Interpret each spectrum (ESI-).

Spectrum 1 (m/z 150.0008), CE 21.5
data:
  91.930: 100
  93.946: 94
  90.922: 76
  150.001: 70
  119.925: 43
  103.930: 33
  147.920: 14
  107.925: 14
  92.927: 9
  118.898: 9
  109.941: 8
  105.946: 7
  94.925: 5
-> Reads as inorganic or metal-containing ion. The spectrum may be mixed. Eluted at 8.6 min.

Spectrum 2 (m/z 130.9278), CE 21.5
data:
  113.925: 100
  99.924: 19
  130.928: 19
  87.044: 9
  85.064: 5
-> Reads as inorganic or metal-containing ion. Eluted at 8.6 min.

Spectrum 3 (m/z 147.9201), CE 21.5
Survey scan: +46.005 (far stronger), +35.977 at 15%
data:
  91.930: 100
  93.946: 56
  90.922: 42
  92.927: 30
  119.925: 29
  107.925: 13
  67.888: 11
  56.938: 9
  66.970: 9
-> Reads as inorganic or metal-containing ion. Eluted at 8.6 min.

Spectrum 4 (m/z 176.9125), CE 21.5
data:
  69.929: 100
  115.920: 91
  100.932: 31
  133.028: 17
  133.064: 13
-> Reads as inorganic or metal-containing ion. Eluted at 8.6 min.

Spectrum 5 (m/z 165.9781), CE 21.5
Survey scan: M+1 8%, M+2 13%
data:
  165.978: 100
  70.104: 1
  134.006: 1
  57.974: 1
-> Reads as inorganic or metal-containing ion. This scan alone may not settle the call. Eluted at 8.6 min.

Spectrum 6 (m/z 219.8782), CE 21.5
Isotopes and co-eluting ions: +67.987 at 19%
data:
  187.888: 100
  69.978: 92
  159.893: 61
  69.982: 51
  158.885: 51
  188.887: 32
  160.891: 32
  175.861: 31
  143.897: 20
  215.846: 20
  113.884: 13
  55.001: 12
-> Reads as inorganic or metal-containing ion. Eluted at 8.6 min.

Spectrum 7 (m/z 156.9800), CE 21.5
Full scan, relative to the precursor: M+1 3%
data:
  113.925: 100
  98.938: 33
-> Reads as inorganic or metal-containing ion. Eluted at 8.6 min.

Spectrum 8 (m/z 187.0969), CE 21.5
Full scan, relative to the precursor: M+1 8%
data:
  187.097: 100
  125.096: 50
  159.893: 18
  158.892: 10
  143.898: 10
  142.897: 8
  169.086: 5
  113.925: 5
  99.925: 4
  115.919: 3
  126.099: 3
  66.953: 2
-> Reads as inorganic or metal-containing ion. This scan alone may not settle the call. Eluted at 8.5 min.

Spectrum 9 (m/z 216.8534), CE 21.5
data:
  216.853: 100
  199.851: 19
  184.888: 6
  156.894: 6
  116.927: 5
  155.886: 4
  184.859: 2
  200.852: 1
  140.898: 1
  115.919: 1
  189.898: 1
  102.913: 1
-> Reads as inorganic or metal-containing ion. Eluted at 8.6 min.

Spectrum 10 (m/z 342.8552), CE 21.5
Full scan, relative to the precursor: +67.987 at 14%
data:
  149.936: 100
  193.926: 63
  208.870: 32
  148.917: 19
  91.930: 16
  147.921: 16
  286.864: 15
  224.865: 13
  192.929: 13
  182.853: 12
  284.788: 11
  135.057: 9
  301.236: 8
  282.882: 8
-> Reads as inorganic or metal-containing ion. Eluted at 8.6 min.

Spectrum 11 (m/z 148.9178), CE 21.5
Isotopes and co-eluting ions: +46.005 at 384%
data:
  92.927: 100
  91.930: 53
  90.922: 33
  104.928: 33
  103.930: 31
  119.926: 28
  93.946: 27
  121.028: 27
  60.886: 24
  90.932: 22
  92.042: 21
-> Reads as inorganic or metal-containing ion. Eluted at 8.5 min.

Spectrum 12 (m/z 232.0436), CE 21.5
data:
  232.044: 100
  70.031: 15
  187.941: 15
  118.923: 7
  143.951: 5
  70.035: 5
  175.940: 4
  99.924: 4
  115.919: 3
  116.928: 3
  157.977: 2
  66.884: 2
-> Reads as inorganic or metal-containing ion. Eluted at 8.6 min.

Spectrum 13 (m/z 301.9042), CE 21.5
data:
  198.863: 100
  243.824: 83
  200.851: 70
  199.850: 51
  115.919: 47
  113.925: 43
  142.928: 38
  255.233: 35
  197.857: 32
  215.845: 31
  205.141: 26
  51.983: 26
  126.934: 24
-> Reads as inorganic or metal-containing ion. Eluted at 8.5 min.

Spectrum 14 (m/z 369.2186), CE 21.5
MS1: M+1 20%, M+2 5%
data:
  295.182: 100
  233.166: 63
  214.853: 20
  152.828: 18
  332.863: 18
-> Ion formula probably C22H29N2O3-. Eluted at 8.6 min.

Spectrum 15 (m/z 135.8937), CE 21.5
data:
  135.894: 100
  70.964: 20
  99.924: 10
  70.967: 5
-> Reads as inorganic or metal-containing ion. Eluted at 8.6 min.

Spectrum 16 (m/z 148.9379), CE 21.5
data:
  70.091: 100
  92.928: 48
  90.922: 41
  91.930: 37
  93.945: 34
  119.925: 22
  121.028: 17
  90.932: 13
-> Reads as inorganic or metal-containing ion. The spectrum may be mixed. Eluted at 8.6 min.

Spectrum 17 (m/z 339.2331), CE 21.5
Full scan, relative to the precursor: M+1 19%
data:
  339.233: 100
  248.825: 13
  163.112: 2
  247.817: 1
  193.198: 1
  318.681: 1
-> Composition C23H31O2-; not identified further. Eluted at 8.6 min.

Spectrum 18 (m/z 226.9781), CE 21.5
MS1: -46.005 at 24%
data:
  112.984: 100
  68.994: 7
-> Reads as inorganic or metal-containing ion. Eluted at 8.6 min.

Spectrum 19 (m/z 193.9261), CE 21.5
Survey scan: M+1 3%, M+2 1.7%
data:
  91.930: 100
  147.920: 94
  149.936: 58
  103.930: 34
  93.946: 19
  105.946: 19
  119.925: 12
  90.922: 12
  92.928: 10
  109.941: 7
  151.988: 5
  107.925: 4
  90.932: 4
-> Reads as inorganic or metal-containing ion. Eluted at 8.5 min.

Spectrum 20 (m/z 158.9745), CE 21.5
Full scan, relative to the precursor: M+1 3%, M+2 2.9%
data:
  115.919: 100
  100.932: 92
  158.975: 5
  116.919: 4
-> Reads as inorganic or metal-containing ion. Eluted at 8.5 min.

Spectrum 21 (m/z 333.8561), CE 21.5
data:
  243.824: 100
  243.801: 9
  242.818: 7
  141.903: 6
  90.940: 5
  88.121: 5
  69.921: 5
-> Reads as inorganic or metal-containing ion. This scan alone may not settle the call. Eluted at 8.5 min.

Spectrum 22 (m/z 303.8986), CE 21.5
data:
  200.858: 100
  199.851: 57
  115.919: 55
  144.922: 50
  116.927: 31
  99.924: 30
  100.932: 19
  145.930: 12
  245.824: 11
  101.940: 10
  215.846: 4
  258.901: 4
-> Reads as inorganic or metal-containing ion. Eluted at 8.6 min.

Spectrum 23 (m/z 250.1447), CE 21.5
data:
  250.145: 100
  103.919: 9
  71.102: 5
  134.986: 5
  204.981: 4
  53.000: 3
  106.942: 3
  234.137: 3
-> Reads as inorganic or metal-containing ion. This scan alone may not settle the call. Eluted at 8.6 min.

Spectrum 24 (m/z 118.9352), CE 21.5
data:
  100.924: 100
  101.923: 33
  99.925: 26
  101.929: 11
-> Reads as inorganic or metal-containing ion. This scan alone may not settle the call. The spectrum may be mixed. Eluted at 8.6 min.

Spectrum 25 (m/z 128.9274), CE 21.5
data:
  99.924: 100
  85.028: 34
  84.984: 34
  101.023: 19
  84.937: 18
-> Reads as inorganic or metal-containing ion. The spectrum may be mixed. Eluted at 8.5 min.

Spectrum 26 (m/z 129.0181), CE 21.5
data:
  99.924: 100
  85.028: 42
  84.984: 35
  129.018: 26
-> Reads as inorganic or metal-containing ion. This scan alone may not settle the call. The spectrum may be mixed. Eluted at 8.5 min.

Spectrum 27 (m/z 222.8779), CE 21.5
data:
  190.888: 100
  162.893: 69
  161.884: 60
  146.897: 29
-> Reads as inorganic or metal-containing ion. Eluted at 8.5 min.

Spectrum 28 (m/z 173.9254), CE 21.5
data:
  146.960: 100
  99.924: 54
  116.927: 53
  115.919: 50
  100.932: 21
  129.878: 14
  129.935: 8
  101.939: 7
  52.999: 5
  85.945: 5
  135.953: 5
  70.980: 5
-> Reads as inorganic or metal-containing ion. Eluted at 8.5 min.

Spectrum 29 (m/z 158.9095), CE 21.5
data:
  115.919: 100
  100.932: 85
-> Reads as inorganic or metal-containing ion. The spectrum may be mixed. Eluted at 8.6 min.

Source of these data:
Species: Solanum lycopersicum
MS platform: Thermo Q Exactive Plus Orbitrap
Preparation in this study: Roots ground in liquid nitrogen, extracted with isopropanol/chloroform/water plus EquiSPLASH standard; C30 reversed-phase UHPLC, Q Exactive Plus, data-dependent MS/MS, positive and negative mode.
Strain: Moneymaker
Material: roots
Extract: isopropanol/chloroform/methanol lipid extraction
Treatment: hypoxia (48 h waterlogging)
Method: C30 reversed phase, negative mode
Title: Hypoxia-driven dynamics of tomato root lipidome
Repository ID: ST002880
